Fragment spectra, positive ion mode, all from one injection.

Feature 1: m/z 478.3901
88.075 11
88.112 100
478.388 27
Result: Best ion formula, uncertain: C29H52NO4+. Likely class: Steroids and steroid derivatives. RT 225 s.
Fragment ions: 88.075 C4H10NO+; 88.112 C5H14N+; 478.388 precursor

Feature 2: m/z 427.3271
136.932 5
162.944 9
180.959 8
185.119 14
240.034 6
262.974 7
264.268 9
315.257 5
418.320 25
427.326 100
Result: Not annotated. RT 515 s.

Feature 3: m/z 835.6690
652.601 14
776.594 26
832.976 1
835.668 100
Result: Likely the lipid SM 42:2;O2 (C47H93N2O6P, [M+Na]+). RT 483 s.
Fragment ions: 776.594 C44H84NNaO6P+ loss of C3H9N; 835.668 precursor

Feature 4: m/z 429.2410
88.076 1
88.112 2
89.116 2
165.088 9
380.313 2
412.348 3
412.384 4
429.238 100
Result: Small ions: 88.112 C5H14N+, 88.076 C4H10NO+. RT 206 s.

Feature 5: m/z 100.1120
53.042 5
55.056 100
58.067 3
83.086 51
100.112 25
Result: Best ion formula, uncertain: C6H14N+. A better scan would help confirm this. Much of the strong signal is not assigned to this ion. RT 203 s.

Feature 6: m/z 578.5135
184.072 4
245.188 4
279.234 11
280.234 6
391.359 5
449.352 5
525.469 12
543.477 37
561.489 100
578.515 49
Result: Ion C36H68NO4+, likely [M+NH4]+ of C36H64O4; structure open. RT 264 s.
Chance of each structure for C36H64O4 [M+NH4]+: CCCCCCC1C=CC(CCCCCCCC(=O)O)C(C=CCCCCCCCC(=O)O)C1CCCCCC, p=30%; CCCCCC=CCC1C(CCCCCC)C=CC(CCCCCCCC(=O)O)C1CCCCCCCC(=O)O, p=13%; CCCCCC1C=CC(CCCCCCCCC(=O)O)C(C=CCCCCCCCCC(=O)O)C1CCCCC, p=9%; not listed, p=48%
Fragment ions: 245.188 C17H25O+; 525.469 C36H61O2+ loss of 2 H2O + NH3; 543.477 C36H63O3+ loss of H2O + NH3; 561.489 C36H65O4+ loss of NH3; 578.515 precursor

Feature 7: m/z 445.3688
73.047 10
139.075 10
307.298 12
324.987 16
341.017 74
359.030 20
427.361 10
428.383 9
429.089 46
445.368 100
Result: Reads as siloxane background ion. RT 332 s.

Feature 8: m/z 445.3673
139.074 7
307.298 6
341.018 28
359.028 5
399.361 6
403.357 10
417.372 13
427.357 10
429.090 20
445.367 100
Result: Reads as siloxane background ion. RT 678 s.

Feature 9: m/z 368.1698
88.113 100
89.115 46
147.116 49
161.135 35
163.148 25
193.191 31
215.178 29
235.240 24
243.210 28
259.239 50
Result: Small ions: 163.148 C12H19+, 147.116 C11H15+, 88.113 C5H14N+. RT 659 s.

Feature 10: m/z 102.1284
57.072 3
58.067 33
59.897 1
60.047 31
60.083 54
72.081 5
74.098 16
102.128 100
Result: Best ion formula, uncertain: C6H16N+. Much of the strong signal is not assigned to this ion. RT 698 s.

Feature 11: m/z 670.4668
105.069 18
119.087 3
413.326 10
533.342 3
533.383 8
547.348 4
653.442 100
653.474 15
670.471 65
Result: Tentatively CCCCCCCCCCCCCCCCCC(=O)OCC(O)C1OC(c2ccc(C)cc2)OC2COC(c3ccc(C)cc3)OC21 or a related isomer (C40H60O7, [M+NH4]+). A better scan would help confirm this. RT 345 s.
Chance of each structure for C40H60O7 [M+NH4]+: CCCCCCCCCCCCCCCCCC(=O)OCC(O)C1OC(c2ccc(C)cc2)OC2COC(c3ccc(C)cc3)OC21, p=54%; not listed, p=46%
Fragment ions: 105.069 C8H9+; 413.326 C24H45O5+; 533.383 C32H53O6+; 653.442 C40H61O7+ loss of NH3; 670.471 precursor

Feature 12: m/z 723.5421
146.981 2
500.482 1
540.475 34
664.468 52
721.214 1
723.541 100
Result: Tentatively the lipid SM 34:2;O2 (C39H77N2O6P, [M+Na]+). RT 318 s.
Fragment ions: 664.468 C36H68NNaO6P+ loss of C3H9N; 723.541 precursor

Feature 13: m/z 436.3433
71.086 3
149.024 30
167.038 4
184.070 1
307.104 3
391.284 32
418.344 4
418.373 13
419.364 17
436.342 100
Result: Best ion formula, uncertain: C26H46NO4+. RT 189 s.
Chance of each structure for C26H42O4 [M+NH4]+: Dinonyl phthalate, CCCCCCCCCOC(=O)c1ccccc1C(=O)OCCCCCCCCC, p=16%; Octyl decyl phthalate, CCCCCCCCCCOC(=O)c1ccccc1C(=O)OCCCCCCCC, p=7%; 2-(2-methylheptadecan-4-yloxycarbonyl)benzoic acid, CCCCCCCCCCCCCC(CC(C)C)OC(=O)c1ccccc1C(=O)O, p=4%; 2-(16-methylheptadecan-5-yloxycarbonyl)benzoic acid, CCCCC(CCCCCCCCCCC(C)C)OC(=O)c1ccccc1C(=O)O, p=4%; 2-O-(8-methylnonyl) 1-O-octyl benzene-1,2-dicarboxylate, CCCCCCCCOC(=O)c1ccccc1C(=O)OCCCCCCCC(C)C, p=3%; not listed, p=66%
Fragment ions: 71.086 C5H11+; 149.024 C8H5O3+; 391.284 C24H39O4+ loss of C2H7N; 436.342 precursor

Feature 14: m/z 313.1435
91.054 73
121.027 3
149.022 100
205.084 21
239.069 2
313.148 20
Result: Tentatively Benzyl butyl phthalate, CCCCOC(=O)c1ccccc1C(=O)OCc1ccccc1 or a related isomer (C19H20O4, [M+H]+). RT 273 s.
Chance of each structure for C19H20O4 [M+H]+: Benzyl butyl phthalate, CCCCOC(=O)c1ccccc1C(=O)OCc1ccccc1, p=58%; not listed, p=42%
Fragment ions: 91.054 C7H7+; 149.022 C8H5O3+; 205.084 C12H13O3+

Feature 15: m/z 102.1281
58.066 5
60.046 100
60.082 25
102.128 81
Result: Best ion formula, uncertain: C6H16N+. Much of the strong signal is not assigned to this ion. RT 216 s.

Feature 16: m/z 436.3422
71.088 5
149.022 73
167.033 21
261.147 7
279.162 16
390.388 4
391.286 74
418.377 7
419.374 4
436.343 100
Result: Best ion formula, uncertain: C26H46NO4+. This spectrum alone may not be enough to confirm it. RT 211 s.
Fragment ions: 149.022 C8H5O3+; 167.033 C8H7O4+; 391.286 C24H39O4+ loss of C2H7N; 436.343 precursor

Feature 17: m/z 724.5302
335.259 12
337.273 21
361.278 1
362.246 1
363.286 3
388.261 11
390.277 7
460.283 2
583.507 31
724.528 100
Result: Tentatively the lipid PE O-36:5 (C41H74NO7P, [M+H]+). RT 388 s.
Fragment ions: 335.259 C21H35O3+; 337.273 C21H37O3+; 363.286 C23H39O3+; 460.283 C23H43NO6P+; 583.507 C39H67O3+; 724.528 precursor

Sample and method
Preparation in this study: Serum lipid extraction.
Method: LC-QTOF positive mode
Run type: pooled QC
Data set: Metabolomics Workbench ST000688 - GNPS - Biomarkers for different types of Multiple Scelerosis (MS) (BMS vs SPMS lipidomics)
